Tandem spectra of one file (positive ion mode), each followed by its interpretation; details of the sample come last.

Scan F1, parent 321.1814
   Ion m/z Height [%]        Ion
   233.165          9 C14H21N2O+ (C3H4O3 lost)
   196.097         22 C10H14NO3+
   194.117          9 C11H16NO2+
   194.080         17 C10H12NO3+
   178.086         38 C10H12NO2+
   169.104          7
   168.101         59 C9H14NO2+
   166.084         17 C9H12NO2+
   151.094          9
   150.090        100 C9H12NO+
   148.075         27 C9H10NO+
   136.075         82 C8H10NO+
   134.096          9  C9H12N+
   134.060          8  C8H8NO+
   126.091         33 C7H12NO+
   109.084          7
   108.080         78  C7H10N+
    83.085         15   C6H11+
Annotation: C17H25N2O4+; most likely C17H24N2O4 as [M+H]+. No structure assigned. A better scan would help confirm this. RT = 3.5 min

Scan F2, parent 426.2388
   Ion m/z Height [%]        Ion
   423.238          5
   304.115          6
   279.170          7 C15H23N2O3+
   267.149         11 C17H19N2O+
   233.165         14 C14H21N2O+
   225.108          6
   181.101          5  C14H13+
   180.101         31 C10H14NO2+
   168.102          8 C9H14NO2+
   166.086          9 C9H12NO2+
   130.085          5 C6H12NO2+
   129.102          7 C6H13N2O+
   124.076          6 C7H10NO+
   121.082         12
   120.080        100
   110.069          4
   107.048          6   C7H7O+
    86.097         14  C5H12N+
Annotation: [M+H]+ of C24H31N3O4; a weak lead is Leu-Phe-Phe, CC(C)CC(N)C(=O)NC(Cc1ccccc1)C(=O)NC(Cc1ccccc1)C(=O)O or something close to it. Class: Polypeptides. RT = 3.5 min.
Ranked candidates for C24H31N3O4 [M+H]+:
- Leu-Phe-Phe, CC(C)CC(N)C(=O)NC(Cc1ccccc1)C(=O)NC(Cc1ccccc1)C(=O)O: 10%
- Ile-Phe-Phe, CCC(C)C(N)C(=O)NC(Cc1ccccc1)C(=O)NC(Cc1ccccc1)C(=O)O: 4%
- other: 86%

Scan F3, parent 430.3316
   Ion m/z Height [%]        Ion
   430.332        100
   414.232          3
   304.121          4
   289.154          3
   273.221          3 C19H29O+
   206.117          3 C12H16NO2+
   180.101         18 C10H14NO2+
   168.098          4
   166.086          4 C9H12NO2+
   161.131          6  C12H17+
   150.090          2
   147.115          3
   130.065          3   C9H8N+
   128.071         16 C6H10NO2+
   126.091          2 C7H12NO+
   122.096          2  C8H12N+
   107.085          2   C8H11+
   100.077          3
Annotation: The ion is C27H44NO3+. A better scan would help confirm this. RT = 3.7 min

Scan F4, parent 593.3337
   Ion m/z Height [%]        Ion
   593.334         39 precursor
   591.319         11
   470.262          7
   469.256         18 C28H37O6+
   468.250         23
   467.240          5 C28H35O6+
   466.234          6
   346.180          3
   345.177         21
   344.173         90 C22H22N3O+
   343.166        100
Annotation: C33H45N4O6+; most likely C33H44N4O6 as [M+H]+. No structure assigned. Class: Tetrapyrroles and derivatives. RT = 3.6 min.
Ranked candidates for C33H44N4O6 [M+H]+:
- CCC1=C(C)C(=O)NC1CC1=NC(=Cc2[nH]c(CC3NC(=O)C(CC)C3C)c(C)c2CCC(=O)O)C(CCC(=O)O)=C1C (in silico): 12%
- CCC=C(C)C(Cc1[nH]c(C=C2N=C(CC3NC(=O)C(C)=C3CC)C(C)=C2CCC(=O)O)c(CCC(=O)O)c1C)NC=O: 4%
- other: 84%

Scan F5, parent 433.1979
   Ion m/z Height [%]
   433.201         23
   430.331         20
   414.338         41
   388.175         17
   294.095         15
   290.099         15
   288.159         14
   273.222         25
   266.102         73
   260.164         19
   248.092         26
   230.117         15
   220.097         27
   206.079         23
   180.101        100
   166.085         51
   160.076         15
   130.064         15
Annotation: Mass differences fit CH3NO to 388.175, C8H13NO5 to 230.117. By mass alone: 130.064 C9H8N+. Possible markers: 130.064 (indole methylene). Candidate ion formulas, none certain: C22H29N2O7+ (score 0.29, explains 80%). RT = 3.8 min

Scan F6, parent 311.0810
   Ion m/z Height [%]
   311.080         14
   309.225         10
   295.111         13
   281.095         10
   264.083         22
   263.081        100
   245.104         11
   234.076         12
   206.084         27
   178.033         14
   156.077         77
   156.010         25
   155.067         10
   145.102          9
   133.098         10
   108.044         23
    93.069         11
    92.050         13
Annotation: The ion is C12H15N4O4S+. RT = 3.7 min

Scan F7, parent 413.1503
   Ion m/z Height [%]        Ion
   413.150        100 precursor
   368.148         18
   367.144         70 C24H19N2O2+ (CH2O2 lost)
   294.113         10
   288.135          6
   275.138          5
   261.101         14 C17H13N2O+
   248.108          4
   206.118          8
   188.069          5 C11H10NO2+
   181.105          4
   180.103         17
   166.086         10 C9H12NO2+
   164.071          4 C9H10NO2+
   146.061          4
   120.079          4
   107.049         23   C7H7O+
    84.080          4  C5H10N+
Annotation: Tentative composition C25H21N2O4+. RT = 3.6 min

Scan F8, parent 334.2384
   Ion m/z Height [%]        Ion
   334.238         63 precursor
   302.165         20
   301.154         18
   292.227         36 C18H30NO2+ (C2H2O lost)
   274.221         28
   257.164         42
   257.130         13
   246.127         15
   245.129         21
   243.151         28
   159.119         17
   158.116         77 C8H16NO2+
   157.101         15  C12H13+
   149.059         15  C9H9O2+
   120.085         12
   119.085        100   C9H11+
   101.060         15  C5H9O2+
   100.075         14 C5H10NO+
Annotation: Tentative composition C20H32NO3+. A better scan would help confirm this. RT = 3.8 min

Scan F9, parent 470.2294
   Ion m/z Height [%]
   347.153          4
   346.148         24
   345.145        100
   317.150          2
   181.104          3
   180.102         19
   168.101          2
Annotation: Candidate ion formulas, none certain: C25H32N3O6+ (score 0.12, explains 89%). RT = 3.8 min

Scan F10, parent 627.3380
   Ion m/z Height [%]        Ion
   627.341         45 precursor
   609.331         16
   593.335         24
   591.318         18 C33H43N4O6+ (2 H2O lost)
   503.258         29
   502.257         66 C31H36NO5+
   484.243         26
   470.263         16 C26H36N3O5+
   468.250         35
   466.237         34 C31H32NO3+
   377.171         53
   344.172         15 C22H22N3O+
   335.162         15 C22H23O3+
   327.133         22 C18H19N2O4+
   303.171         41
   301.155         22 C17H21N2O3+
   202.083         15
   180.102        100 C10H14NO2+
Annotation: Tentative composition C33H47N4O8+. A better scan would help confirm this. RT = 3.8 min

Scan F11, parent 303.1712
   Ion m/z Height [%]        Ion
   301.069          6
   257.131          8
   245.167          4
   243.112          4 C14H15N2O2+ (C3H8O lost)
   229.135          6
   207.101          4
   181.105          7
   180.101        100 C10H14NO2+
   165.051          5
   162.092          7 C10H12NO+
   138.090         12 C8H12NO+
   136.113          4
   134.095          6  C9H12N+
   124.076         11 C7H10NO+
   121.087         10
   120.080         17
   119.083          4
   107.049          5   C7H7O+
Annotation: C17H23N2O3+; most likely C17H22N2O3 as [M+H]+. No structure assigned. A better scan would help confirm this. RT = 3.5 min

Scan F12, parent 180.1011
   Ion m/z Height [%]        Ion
   180.102         19 precursor
   162.091          6 C10H12NO+ (H2O lost)
   138.087          4
   134.096         13 C9H12N+ (CH2O2 lost)
   122.091          9
   121.088         88 C8H11N+•
   120.080        100
   107.072          6
   106.065         21 C7H8N+ (C3H6O2 lost)
    91.055          4 C7H7+ (C3H7NO2 lost)
Annotation: C10H14NO2+; most likely C10H13NO2 as [M+H]+. No structure assigned. Class: Pyridines and derivatives. RT = 3.7 min

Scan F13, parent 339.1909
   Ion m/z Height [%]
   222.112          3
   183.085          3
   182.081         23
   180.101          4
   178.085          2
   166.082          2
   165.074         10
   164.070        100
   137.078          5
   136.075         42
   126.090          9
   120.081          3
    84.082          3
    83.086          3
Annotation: Candidate ion formulas, none certain: C17H27N2O5+ (score 0.36, explains 84%). RT = 3.4 min

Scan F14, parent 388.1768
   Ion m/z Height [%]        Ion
   363.061         22
   355.117         28
   313.108        100
   297.109         15
   281.080         25
   271.097         41 C16H15O4+
   250.109         20
   249.088         15
   205.049         44 C11H9O4+
   180.102         32 C10H14NO2+
   177.054         82 C10H9O3+
   137.059         32  C8H9O2+
   133.064         88   C9H9O+
   120.080         22
   110.071         15
   105.069         16    C8H9+
    91.054         14    C7H7+
    84.080         14  C5H10N+
Annotation: Tentative composition C21H26NO6+. A better scan would help confirm this. RT = 3.5 min

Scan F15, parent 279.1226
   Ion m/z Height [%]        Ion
   279.123          7 precursor
   262.119          4
   261.112         33 C15H17O4+ (H2O lost)
   243.101          7 C15H15O3+ (2 H2O lost)
   231.124          3
   150.064          9
   149.059        100  C9H9O2+
   145.064          5  C10H9O+
   136.052          9
   133.055          3
   132.056         14  C9H8O+•
   131.048         21   C9H7O+
   121.063          5
   106.072          6
   105.068         32    C8H9+
   104.059          4
   103.055          4
    92.057          3
Annotation: C15H19O5+; most likely C15H18O5 as [M+H]+. No structure assigned. RT = 3.7 min.
Ranked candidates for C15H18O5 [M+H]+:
- CC(CC(=O)CC(C)c1ccc(C(=O)O)cc1)C(=O)O (in silico): 15%
- other: 85%

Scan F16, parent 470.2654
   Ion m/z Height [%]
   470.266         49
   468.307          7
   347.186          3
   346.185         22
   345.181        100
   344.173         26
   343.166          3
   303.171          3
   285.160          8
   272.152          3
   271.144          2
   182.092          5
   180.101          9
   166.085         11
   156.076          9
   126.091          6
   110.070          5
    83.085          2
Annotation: By mass alone: 110.070 C5H8N3+. Candidate ion formulas, none certain: C26H36N3O5+ (score 0.19, explains 87%). RT = 3.5 min

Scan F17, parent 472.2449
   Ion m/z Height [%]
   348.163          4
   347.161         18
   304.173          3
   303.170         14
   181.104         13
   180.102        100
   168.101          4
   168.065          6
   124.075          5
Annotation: Candidate ion formulas, none certain: C25H34N3O6+ (score 0.19, explains 95%). RT = 3.6 min

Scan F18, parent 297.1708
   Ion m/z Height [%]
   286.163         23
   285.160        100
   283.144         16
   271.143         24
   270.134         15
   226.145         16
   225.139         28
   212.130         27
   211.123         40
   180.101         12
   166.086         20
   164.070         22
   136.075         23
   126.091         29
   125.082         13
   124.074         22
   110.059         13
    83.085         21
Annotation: By mass alone: 83.085 C6H11+. RT = 3.6 min

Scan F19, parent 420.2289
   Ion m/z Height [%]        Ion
   420.230          4 precursor
   297.152          2
   296.149         19
   295.145        100 C18H19N2O2+
   294.136         11 C18H18N2O2+•
   235.123          4
   206.116          4
   180.102          4
   126.090          6 C7H12NO+
Annotation: Tentative composition C25H30N3O3+. RT = 3.6 min

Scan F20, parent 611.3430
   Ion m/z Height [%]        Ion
   611.342        100 precursor
   609.328         36
   591.316         10
   487.263         17
   486.260         47
   485.250         10 C28H37O7+
   484.244         12
   471.269         21
   470.265         67
   469.255          9 C28H37O6+
   466.234          8
   346.184         10
   345.180         64 C19H25N2O4+
   344.172         67 C22H22N3O+
   343.165         51
   180.101         23 C10H14NO2+
   120.079          9
    86.096         10  C5H12N+
Annotation: Tentative composition C33H47N4O7+. Another ion of the same compound would help confirm this. RT = 3.4 min

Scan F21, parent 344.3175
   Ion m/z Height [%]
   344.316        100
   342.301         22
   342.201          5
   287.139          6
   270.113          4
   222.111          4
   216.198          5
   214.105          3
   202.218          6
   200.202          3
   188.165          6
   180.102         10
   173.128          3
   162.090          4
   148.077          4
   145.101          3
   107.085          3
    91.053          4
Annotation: Tentative composition C20H42NO3+. A better scan would help confirm this. RT = 3.6 min

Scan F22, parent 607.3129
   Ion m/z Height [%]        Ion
   482.231          4 C31H32NO4+
   347.161          2
   317.150          4 C17H21N2O4+
   315.133          3
   304.174         10
   303.171         53 C17H23N2O3+
   301.155          6 C17H21N2O3+
   182.081          4
   181.105         12
   180.101        100 C10H14NO2+
   164.070          3
   124.075          6 C7H10NO+
Annotation: C33H43N4O7+; most likely C33H42N4O7 as [M+H]+. No structure assigned. RT = 3.8 min

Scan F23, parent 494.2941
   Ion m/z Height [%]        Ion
   494.294         17 precursor
   416.345          6
   415.341         34
   414.337        100 C27H44NO2+ (SO3 lost)
   398.338          2
   397.330         17
   396.327         52 C27H42NO+ (H2O4S lost)
   184.073          4
   180.102          6 C10H14NO2+
Annotation: C27H44NO5S+; most likely C27H43NO5S as [M+H]+. No structure assigned. RT = 3.7 min

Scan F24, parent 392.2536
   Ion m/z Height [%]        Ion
   279.173          4 C20H23O+
   271.122          3
   252.102          3
   245.185          3
   234.165          3
   233.165         16 C14H21N2O+
   199.179         10 C11H23N2O+
   181.102          4
   180.101         82 C10H14NO2+
   166.086          5 C9H12NO2+
   162.092          3
   126.088          3
   124.076          4
   121.084         15
   120.080        100
    87.099          3
    86.096         35  C5H12N+
    84.082          3
Annotation: [M+H]+ of C21H33N3O4; a weak lead is Leu-Ile-Phe, CCC(C)C(NC(=O)C(N)CC(C)C)C(=O)NC(Cc1ccccc1)C(=O)O or something close to it. RT = 3.4 min

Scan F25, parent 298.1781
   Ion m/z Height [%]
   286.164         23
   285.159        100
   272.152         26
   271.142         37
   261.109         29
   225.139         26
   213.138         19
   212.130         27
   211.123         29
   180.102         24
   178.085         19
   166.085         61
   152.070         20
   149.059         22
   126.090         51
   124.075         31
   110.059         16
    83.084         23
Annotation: By mass alone: 152.070 C8H10NO2+, 83.084 C6H11+. RT = 3.7 min

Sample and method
Organism or sample type: Homo sapiens
Acquired on: maXis
Study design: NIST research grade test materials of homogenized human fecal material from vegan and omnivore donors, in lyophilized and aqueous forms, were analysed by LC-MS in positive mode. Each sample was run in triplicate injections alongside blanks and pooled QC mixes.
Preparation in this study: Fecal reference materials analysed by LC-QTOF (maXis) in positive polarity; blanks and pooled QC mix injected between sample batches.
Material: homogenized human fecal material
Method: positive polarity, maXis Q-TOF
Dataset: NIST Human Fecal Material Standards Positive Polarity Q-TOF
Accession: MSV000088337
